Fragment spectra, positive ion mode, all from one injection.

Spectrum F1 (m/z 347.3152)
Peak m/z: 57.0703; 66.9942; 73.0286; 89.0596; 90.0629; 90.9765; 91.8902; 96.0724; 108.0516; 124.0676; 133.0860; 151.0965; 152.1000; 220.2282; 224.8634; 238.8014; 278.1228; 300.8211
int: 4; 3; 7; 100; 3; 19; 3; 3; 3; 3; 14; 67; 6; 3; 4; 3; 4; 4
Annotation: Tentatively 2-[2-(2-tetradecoxyethoxy)ethoxy]ethanol, CCCCCCCCCCCCCCOCCOCCOCCO or a related isomer (C20H42O4, [M+H]+). Likely class: Organooxygen compounds. A better scan would help confirm this. Estimated probability 0.69. Eluted at 397 s.
Peak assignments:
151.0965 = C6H15O4+
73.0286 = C3H5O2+
Chance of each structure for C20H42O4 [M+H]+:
2-[2-(2-tetradecoxyethoxy)ethoxy]ethanol, CCCCCCCCCCCCCCOCCOCCOCCO (69%)
not listed (31%)

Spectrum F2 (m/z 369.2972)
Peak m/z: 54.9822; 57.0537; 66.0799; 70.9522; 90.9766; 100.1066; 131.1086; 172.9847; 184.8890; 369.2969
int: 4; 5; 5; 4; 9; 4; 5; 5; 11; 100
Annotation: Composition C20H42NaO4+; not identified further. Another ion of the same compound would help confirm this. Eluted at 398 s.

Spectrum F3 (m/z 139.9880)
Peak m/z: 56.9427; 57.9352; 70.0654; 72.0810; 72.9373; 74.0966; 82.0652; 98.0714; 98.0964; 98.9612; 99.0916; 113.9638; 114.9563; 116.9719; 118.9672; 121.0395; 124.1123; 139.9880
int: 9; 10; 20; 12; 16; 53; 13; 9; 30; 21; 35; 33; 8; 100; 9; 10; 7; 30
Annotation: Likely inorganic or metal-containing ion. A better scan would help confirm this. Estimated probability 0.78. Eluted at 402 s.

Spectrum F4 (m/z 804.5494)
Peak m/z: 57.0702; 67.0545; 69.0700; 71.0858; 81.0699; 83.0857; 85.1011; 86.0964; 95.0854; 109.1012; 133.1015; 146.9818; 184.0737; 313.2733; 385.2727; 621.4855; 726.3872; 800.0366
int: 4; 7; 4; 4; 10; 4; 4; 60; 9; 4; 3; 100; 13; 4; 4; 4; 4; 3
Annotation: Ion C44H80NNaO8P+, likely [M+Na]+ of C44H80NO8P; structure open. Likely class: Glycerophospholipids. Estimated probability 0.73. Eluted at 402 s.
Peak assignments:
385.2727 = C25H37O3+
313.2733 = C19H37O3+
146.9818 = C2H5NaO4P+
95.0854 = C7H11+
86.0964 = C5H12N+
85.1011 = C6H13+
81.0699 = C6H9+
69.0700 = C5H9+
67.0545 = C5H7+
57.0702 = C4H9+

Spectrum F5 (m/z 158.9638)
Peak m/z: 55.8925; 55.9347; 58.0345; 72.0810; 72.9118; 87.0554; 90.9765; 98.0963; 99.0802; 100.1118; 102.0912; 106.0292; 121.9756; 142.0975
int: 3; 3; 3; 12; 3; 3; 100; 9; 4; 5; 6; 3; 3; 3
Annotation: Likely inorganic or metal-containing ion. A better scan would help confirm this. Estimated probability 0.78. Eluted at 404 s.

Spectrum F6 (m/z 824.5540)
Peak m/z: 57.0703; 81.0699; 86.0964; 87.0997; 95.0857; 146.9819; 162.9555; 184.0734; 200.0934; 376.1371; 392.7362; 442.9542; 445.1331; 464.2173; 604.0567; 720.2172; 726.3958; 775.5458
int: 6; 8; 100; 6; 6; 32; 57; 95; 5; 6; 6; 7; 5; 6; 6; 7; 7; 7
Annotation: Small ions: 95.0857 C7H11+, 86.0964 C5H12N+, 81.0699 C6H9+, 57.0703 C4H9+. Eluted at 406 s.

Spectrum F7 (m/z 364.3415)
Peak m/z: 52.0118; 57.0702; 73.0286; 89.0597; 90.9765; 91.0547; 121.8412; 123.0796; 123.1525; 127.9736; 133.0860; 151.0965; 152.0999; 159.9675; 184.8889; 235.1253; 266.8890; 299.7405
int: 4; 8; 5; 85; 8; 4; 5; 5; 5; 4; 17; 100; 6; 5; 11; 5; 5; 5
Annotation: Tentatively 2-[2-(2-tetradecoxyethoxy)ethoxy]ethanol, CCCCCCCCCCCCCCOCCOCCOCCO or a related isomer (C20H42O4, [M+NH4]+). Likely class: Organooxygen compounds. Estimated probability 0.50. Eluted at 406 s.
Peak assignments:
151.0965 = C6H15O4+
123.0796 = C8H11O+
91.0547 = C7H7+
73.0286 = C3H5O2+
57.0702 = C4H9+
Chance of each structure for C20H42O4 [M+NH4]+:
2-[2-(2-tetradecoxyethoxy)ethoxy]ethanol, CCCCCCCCCCCCCCOCCOCCOCCO (50%)
2-[2-(2-tetradecan-2-yloxyethoxy)ethoxy]ethanol, CCCCCCCCCCCCC(C)OCCOCCOCCO (5%)
not listed (45%)

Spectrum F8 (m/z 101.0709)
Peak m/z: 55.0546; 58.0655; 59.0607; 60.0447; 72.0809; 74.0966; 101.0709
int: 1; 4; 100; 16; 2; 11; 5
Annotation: Ion C4H9N2O+, likely [M+H]+ of C4H8N2O; structure open. Likely class: Carboxylic acids and derivatives. Estimated probability 0.82. Eluted at 410 s.
Peak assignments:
101.0709 = precursor
60.0447 = C2H6NO+
59.0607 = C2H7N2+
58.0655 = C3H8N+
Chance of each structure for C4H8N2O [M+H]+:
N-(1-aminoethylidene)acetamide, CC(=O)N=C(C)N (20%)
N-(methyliminomethyl)acetamide, CN=CNC(C)=O (5%)
not listed (75%)

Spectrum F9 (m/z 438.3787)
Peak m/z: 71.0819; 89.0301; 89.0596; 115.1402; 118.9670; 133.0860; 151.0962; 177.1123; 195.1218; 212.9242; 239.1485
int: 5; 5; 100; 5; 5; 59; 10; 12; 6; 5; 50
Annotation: Ion C23H52NO6+, likely [M+NH4]+ of C23H48O6; structure open. Likely class: Organooxygen compounds. Estimated probability 0.88. Eluted at 416 s.
Peak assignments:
239.1485 = C10H23O6+
195.1218 = C8H19O5+
151.0962 = C6H15O4+
Chance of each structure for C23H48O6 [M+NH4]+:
2-[2-[2-[2-(2-tridecoxyethoxy)ethoxy]ethoxy]ethoxy]ethanol, CCCCCCCCCCCCCOCCOCCOCCOCCOCCO (20%)
CCCCCCCCCCCC(C)OCCOCCOCCOCCOCCO (in silico) (11%)
not listed (69%)

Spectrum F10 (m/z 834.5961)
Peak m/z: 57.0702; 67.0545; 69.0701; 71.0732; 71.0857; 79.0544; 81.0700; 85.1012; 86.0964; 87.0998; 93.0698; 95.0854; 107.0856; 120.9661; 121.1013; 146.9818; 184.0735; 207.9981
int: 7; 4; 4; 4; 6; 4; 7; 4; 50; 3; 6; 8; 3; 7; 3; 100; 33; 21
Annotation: Ion C46H86NNaO8P+, likely [M+Na]+ of C46H86NO8P; structure open. Likely class: Glycerophospholipids. A better scan would help confirm this. Estimated probability 0.75. Eluted at 416 s.
Peak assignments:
207.9981 = C3H8NNaO6P+
146.9818 = C2H5NaO4P+
95.0854 = C7H11+
93.0698 = C7H9+
86.0964 = C5H12N+
81.0700 = C6H9+
71.0857 = C5H11+
67.0545 = C5H7+
57.0702 = C4H9+

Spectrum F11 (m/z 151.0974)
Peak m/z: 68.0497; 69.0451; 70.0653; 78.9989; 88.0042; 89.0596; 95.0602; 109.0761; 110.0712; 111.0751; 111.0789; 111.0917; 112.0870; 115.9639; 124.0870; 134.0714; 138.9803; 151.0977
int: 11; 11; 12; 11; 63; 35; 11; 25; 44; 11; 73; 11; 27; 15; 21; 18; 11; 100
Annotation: Best ion formula, uncertain: C7H11N4+. A better scan would help confirm this. Estimated probability 0.71. Eluted at 419 s.
Peak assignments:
151.0977 = precursor
134.0714 = C7H8N3+
124.0870 = C6H10N3+
112.0870 = C5H10N3+
111.0917 = C6H11N2+
110.0712 = C5H8N3+
109.0761 = C6H9N2+
95.0602 = C5H7N2+
70.0653 = C4H8N+
69.0451 = C3H5N2+
68.0497 = C4H6N+

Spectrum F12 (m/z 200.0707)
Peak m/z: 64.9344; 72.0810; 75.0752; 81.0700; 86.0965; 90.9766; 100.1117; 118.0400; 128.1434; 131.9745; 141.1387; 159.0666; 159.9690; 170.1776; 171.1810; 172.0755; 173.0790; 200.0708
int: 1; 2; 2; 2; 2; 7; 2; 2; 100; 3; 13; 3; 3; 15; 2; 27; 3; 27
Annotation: Losses from the precursor: CO to 172.0755. Eluted at 420 s.

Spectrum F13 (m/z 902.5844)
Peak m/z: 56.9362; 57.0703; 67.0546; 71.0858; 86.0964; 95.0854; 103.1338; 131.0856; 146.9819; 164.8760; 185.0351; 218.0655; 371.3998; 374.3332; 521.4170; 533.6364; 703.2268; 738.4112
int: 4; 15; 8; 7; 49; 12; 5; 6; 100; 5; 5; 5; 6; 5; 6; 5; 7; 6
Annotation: Best ion formula, uncertain: C49H86NNaO10P+. Another ion of the same compound would help confirm this. Estimated probability 0.80. Eluted at 420 s.
Peak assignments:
521.4170 = C30H58NaO5+
218.0655 = C8H12NO6+
146.9819 = C2H5NaO4P+
131.0856 = C10H11+
95.0854 = C7H11+
86.0964 = C5H12N+
71.0858 = C5H11+
67.0546 = C5H7+
57.0703 = C4H9+

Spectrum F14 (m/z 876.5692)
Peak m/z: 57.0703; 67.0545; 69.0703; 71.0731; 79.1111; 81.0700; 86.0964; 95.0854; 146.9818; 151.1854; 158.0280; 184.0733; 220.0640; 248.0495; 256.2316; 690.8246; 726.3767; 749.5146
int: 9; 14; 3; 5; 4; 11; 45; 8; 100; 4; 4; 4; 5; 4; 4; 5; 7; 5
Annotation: Best ion formula, uncertain: C47H84NNaO10P+. Another ion of the same compound would help confirm this. Estimated probability 0.52. Eluted at 422 s.
Peak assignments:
146.9818 = C2H5NaO4P+
95.0854 = C7H11+
86.0964 = C5H12N+
81.0700 = C6H9+
67.0545 = C5H7+
57.0703 = C4H9+

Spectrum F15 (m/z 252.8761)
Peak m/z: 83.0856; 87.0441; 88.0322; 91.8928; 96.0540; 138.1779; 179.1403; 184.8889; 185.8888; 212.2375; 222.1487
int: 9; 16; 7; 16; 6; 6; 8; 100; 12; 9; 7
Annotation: No annotation. Eluted at 423 s.

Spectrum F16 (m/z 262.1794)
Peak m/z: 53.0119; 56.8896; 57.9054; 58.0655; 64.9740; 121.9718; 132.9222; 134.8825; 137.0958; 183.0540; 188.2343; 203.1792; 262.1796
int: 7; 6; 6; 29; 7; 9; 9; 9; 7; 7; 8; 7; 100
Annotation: Composition C16H24NO2+; not identified further. A better scan would help confirm this. Eluted at 424 s.

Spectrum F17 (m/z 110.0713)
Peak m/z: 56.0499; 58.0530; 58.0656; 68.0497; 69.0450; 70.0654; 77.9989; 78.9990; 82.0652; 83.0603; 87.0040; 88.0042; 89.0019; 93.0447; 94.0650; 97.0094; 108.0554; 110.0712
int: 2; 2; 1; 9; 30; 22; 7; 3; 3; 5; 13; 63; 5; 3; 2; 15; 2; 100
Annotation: Composition C5H8N3+; not identified further. Eluted at 426 s.

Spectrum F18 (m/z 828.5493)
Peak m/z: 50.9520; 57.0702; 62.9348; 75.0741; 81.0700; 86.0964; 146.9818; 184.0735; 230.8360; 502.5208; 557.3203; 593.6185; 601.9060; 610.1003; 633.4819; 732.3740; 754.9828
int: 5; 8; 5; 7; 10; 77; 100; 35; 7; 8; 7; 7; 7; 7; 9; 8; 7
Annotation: Likely the lipid PC 38:6 (C46H80NO8P, [M+Na]+). Estimated probability 0.85. Eluted at 430 s.
Peak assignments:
633.4819 = C33H71NaO7P+
557.3203 = C27H51NaO8P+
146.9818 = C2H5NaO4P+
86.0964 = C5H12N+
81.0700 = C6H9+
57.0702 = C4H9+

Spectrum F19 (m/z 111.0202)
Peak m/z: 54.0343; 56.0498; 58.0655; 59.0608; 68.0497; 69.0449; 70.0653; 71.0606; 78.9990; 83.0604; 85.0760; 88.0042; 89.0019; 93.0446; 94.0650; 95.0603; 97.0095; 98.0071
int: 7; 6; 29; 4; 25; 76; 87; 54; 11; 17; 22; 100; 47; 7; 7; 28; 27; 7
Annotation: No annotation. Eluted at 430 s.

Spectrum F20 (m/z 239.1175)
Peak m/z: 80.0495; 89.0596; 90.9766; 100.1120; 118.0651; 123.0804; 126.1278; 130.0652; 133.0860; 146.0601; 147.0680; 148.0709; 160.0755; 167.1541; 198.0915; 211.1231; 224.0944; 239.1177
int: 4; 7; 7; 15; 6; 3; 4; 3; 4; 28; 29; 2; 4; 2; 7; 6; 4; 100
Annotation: Ion C15H15N2O+, likely [M+H]+ of C15H14N2O; structure open. A better scan would help confirm this. Estimated probability 0.81. Eluted at 431 s.
Peak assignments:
239.1177 = precursor
224.0944 = C14H12N2O+•
211.1231 = C14H15N2+
198.0915 = C13H12NO+
160.0755 = C10H10NO+
147.0680 = C9H9NO+•
146.0601 = C9H8NO+
130.0652 = C9H8N+
123.0804 = C8H11O+
118.0651 = C8H8N+
80.0495 = C5H6N+
Chance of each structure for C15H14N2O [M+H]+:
1-methyl-3-(pyridin-4-ylmethyl)-3H-indol-2-one, CN1C(=O)C(Cc2ccncc2)c2ccccc21 (8%)
1-methyl-3-(pyridin-3-ylmethyl)-3H-indol-2-one, CN1C(=O)C(Cc2cccnc2)c2ccccc21 (3%)
not listed (89%)

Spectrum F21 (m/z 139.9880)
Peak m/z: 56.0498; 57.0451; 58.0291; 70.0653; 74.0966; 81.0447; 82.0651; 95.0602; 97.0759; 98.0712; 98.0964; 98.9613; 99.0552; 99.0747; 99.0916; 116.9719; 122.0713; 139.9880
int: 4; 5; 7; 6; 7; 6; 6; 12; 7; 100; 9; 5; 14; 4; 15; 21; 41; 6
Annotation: Not annotated. Eluted at 433 s.

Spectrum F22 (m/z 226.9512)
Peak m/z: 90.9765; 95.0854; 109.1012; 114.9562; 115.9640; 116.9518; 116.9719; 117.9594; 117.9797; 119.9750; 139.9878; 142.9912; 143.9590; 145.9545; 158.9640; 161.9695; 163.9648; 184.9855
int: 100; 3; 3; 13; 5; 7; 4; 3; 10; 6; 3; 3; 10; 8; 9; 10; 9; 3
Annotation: Likely inorganic or metal-containing ion. Estimated probability 0.80. Eluted at 433 s.

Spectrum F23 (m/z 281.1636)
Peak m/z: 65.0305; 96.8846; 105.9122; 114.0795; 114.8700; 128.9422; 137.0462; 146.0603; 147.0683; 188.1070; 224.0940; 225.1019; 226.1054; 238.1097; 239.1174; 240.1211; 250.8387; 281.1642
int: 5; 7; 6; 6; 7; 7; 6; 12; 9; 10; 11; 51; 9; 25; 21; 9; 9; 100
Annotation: Best ion formula, uncertain: C18H21N2O+. Estimated probability 0.73. Eluted at 435 s.
Peak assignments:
281.1642 = precursor
239.1174 = C15H15N2O+
238.1097 = C15H14N2O+•
225.1019 = C14H13N2O+
224.0940 = C14H12N2O+•
188.1070 = C12H14NO+
147.0683 = C9H9NO+•
146.0603 = C9H8NO+

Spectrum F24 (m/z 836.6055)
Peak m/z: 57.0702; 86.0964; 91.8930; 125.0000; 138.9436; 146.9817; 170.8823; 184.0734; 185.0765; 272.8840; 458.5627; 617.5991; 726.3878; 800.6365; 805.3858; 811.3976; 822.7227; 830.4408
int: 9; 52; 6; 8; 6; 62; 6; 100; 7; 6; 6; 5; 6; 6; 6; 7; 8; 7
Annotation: Likely the lipid PC 40:6 (C48H84NO8P, [M+H]+). The selected precursor is its M+2 isotope peak. Estimated probability 0.80. Eluted at 437 s.

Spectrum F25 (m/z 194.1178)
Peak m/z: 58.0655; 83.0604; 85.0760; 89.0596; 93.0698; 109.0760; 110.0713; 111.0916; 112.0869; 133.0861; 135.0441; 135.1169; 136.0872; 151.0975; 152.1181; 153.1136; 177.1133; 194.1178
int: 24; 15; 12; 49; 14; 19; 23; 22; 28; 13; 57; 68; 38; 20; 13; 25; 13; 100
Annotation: Best ion formula, uncertain: C11H16NO2+. The call may need more than this one scan. Eluted at 439 s.

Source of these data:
MS platform: Q Exactive
Run type: blank
Title: Mice GI lumen contents
